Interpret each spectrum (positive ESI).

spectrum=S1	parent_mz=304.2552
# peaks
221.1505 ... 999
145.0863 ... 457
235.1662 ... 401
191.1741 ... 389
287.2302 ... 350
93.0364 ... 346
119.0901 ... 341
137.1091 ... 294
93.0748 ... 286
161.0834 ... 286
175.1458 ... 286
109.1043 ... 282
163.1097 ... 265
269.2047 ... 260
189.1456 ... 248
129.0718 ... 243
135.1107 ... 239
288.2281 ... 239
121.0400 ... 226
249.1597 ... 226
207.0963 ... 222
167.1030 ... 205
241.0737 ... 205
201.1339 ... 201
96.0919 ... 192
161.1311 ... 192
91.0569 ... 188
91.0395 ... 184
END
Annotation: Mass differences fit NH3 to 287.2302. Eluted at 7.2 min.

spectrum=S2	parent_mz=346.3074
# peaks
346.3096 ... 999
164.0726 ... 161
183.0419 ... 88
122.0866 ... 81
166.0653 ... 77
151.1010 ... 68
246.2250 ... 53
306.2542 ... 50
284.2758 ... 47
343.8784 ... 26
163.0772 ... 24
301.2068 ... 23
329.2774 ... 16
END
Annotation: Best ion formula, uncertain: C23H40NO+. This scan alone may not settle the call. Eluted at 7.8 min.

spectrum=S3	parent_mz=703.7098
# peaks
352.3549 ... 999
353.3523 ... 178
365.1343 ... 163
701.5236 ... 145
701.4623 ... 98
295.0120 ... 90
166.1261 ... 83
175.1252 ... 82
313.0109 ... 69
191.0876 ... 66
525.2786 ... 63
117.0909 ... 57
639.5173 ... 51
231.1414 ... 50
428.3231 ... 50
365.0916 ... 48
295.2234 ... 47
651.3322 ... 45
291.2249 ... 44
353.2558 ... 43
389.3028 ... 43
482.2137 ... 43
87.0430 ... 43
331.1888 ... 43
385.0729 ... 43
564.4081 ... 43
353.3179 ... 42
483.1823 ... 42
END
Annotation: Formula candidates: C46H91N2O2+, score 0.12. Eluted at 8.3 min.

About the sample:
Organism: Homo sapiens
Acquired on: maXis
Preparation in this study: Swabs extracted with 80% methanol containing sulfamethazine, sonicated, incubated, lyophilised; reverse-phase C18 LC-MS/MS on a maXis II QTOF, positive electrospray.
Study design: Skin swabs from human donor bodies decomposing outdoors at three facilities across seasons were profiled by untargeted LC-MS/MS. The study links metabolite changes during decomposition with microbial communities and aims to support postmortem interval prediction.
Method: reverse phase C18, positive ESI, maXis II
Treatment: decomposition of donor body outdoors
Clinical group: deceased
Material: skin swab
Extract: 80% methanol
Project: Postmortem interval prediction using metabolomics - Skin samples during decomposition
